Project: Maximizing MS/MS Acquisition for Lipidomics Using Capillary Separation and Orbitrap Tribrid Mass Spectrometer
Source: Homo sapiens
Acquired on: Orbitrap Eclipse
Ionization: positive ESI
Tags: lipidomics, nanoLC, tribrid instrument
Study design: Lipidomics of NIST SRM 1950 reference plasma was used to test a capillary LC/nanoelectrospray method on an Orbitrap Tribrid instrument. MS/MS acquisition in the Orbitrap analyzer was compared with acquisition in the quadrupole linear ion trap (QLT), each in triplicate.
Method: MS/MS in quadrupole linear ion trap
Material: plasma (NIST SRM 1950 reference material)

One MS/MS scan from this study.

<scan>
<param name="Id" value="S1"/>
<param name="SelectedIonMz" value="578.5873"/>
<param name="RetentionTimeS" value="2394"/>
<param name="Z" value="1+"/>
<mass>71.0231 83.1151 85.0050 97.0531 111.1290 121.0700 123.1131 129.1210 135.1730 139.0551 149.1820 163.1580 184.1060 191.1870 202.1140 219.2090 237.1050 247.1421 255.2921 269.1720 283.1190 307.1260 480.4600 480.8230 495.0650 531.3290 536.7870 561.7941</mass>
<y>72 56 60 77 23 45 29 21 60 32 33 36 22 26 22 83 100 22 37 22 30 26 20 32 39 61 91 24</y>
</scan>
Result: Tentative composition C38H76NO2+.
